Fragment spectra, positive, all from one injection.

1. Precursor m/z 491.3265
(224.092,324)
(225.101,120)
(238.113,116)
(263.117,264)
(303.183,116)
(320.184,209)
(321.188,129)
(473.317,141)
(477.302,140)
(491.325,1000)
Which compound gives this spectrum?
Precursor loses H2O to 473.317. Eluted at 392 s.

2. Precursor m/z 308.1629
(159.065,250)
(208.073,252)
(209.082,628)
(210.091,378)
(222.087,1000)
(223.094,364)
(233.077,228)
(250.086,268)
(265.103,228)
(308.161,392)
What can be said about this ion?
Best ion formula, uncertain: C18H23NNaO2+. This ion alone may not settle the call. Estimated probability 0.72. Eluted at 354 s.
Peak formulas, by exact mass: 208.073 C12H11NNaO+; 210.091 C14H12NO+ (C4H11NaO lost); 222.087 C13H13NNaO+ (C5H10O lost); 308.161 precursor

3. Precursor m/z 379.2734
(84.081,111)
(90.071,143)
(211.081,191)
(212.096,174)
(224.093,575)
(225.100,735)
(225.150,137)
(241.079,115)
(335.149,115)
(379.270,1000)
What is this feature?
C25H35N2O+; most likely C25H34N2O as [M+H]+. No structure assigned. Eluted at 398 s.

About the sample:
Species named by the depositors: Homo sapiens
Mass spectrometer: maXis
Preparation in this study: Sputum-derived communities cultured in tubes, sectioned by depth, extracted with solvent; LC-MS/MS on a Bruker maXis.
Material: sputum culture section
Treatment: untreated
Dataset: 3D WinCF Tubes
